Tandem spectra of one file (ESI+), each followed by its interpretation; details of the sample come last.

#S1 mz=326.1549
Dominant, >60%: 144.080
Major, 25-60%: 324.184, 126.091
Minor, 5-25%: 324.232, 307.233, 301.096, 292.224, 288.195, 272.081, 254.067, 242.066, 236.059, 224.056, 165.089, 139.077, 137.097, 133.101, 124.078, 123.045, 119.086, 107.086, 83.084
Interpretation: Small ions: 83.084 C6H11+. Eluted at 4.1 min.

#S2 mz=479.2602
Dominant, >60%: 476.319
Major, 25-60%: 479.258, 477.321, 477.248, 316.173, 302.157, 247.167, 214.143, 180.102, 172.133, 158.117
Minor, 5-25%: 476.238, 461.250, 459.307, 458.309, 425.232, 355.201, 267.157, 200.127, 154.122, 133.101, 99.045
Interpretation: Best ion formula, uncertain: C26H39O8+. This scan alone may not settle the call. Some main peaks are unassigned, so the spectrum may be mixed. Eluted at 4.2 min.

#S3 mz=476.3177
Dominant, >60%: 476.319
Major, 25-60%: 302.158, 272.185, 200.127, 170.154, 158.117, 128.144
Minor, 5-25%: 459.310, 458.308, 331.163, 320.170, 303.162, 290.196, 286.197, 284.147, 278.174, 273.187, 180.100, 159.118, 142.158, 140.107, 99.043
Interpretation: Neutral losses: H2O to 458.308. Small ions: 142.158 C9H20N+, 128.144 C8H18N+. Eluted at 4.3 min.

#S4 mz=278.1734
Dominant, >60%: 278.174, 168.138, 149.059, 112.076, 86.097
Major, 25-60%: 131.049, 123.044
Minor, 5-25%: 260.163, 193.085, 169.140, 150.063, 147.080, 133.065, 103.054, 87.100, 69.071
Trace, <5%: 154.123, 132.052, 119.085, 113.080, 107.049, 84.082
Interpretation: Likely O=C(CCCCc1ccc(O)c(O)c1)N1CCCCC1 (C16H23NO3, [M+H]+). Eluted at 4.3 min.
Structure candidates for C16H23NO3 [M+H]+, most likely first: O=C(CCCCc1ccc(O)c(O)c1)N1CCCCC1 0.75 | other 0.25
Peaks: 69.071: C5H9+ | 84.082: C5H10N+ tetrahydropyridinium (piperidine type) | 86.097: C5H12N+ | 103.054: C8H7+ | 112.076: C6H10NO+ | 119.085: C9H11+ | 123.044: C7H7O2+ | 131.049: C9H7O+ | 133.065: C9H9O+ | 147.080: C10H11O+ | 149.059: C9H9O2+ | 168.138: C10H18NO+ | 193.085: C11H13O3+ | 260.163: C16H22NO2+ | 278.174: C16H24NO3+ precursor

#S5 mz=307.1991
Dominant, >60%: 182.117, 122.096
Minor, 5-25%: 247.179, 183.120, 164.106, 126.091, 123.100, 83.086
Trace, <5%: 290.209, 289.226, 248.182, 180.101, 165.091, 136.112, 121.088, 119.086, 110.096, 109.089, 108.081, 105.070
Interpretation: Best ion formula, uncertain: C17H27N2O3+. Eluted at 4.3 min.
Peaks: 83.086: C6H11+ | 122.096: C8H12N+ | 126.091: C7H12NO+ | 164.106: C10H14NO+ | 182.117: C10H16NO2+ | 247.179: C15H23N2O+

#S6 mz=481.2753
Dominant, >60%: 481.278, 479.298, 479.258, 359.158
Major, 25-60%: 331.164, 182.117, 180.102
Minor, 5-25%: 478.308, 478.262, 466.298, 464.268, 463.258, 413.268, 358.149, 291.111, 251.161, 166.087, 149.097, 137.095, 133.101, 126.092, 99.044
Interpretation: Best ion formula, uncertain: C26H41O8+. This scan alone may not settle the call. Some main peaks are unassigned, so the spectrum may be mixed. Eluted at 4.4 min.

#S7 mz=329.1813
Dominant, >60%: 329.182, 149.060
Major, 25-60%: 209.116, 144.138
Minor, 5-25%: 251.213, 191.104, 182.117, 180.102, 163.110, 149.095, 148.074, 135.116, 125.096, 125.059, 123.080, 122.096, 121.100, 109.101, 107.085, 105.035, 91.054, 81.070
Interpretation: Best ion formula, uncertain: C17H26N2NaO3+. This scan alone may not settle the call. Eluted at 4.4 min.
Peaks: 81.070: C6H9+ | 91.054: C7H7+ | 105.035: C7H5O+ | 123.080: C8H11O+ | 125.096: C8H13O+ | 144.138: C8H18NO+ | 149.060: C9H9O2+ | 191.104: C10H16NaO2+ | 329.182: C17H26N2NaO3+ precursor

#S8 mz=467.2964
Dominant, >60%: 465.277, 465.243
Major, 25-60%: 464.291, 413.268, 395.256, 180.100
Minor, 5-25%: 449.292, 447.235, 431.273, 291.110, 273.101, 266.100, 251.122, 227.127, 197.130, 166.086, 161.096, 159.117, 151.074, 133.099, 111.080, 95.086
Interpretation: Neutral losses: 2 H2O to 431.273, 3 H2O to 413.268. Eluted at 4.4 min.

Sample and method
Source: Homo sapiens
MS platform: impact
Study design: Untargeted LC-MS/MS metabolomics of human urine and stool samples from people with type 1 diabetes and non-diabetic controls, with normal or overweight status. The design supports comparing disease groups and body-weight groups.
Material: Stool
Method: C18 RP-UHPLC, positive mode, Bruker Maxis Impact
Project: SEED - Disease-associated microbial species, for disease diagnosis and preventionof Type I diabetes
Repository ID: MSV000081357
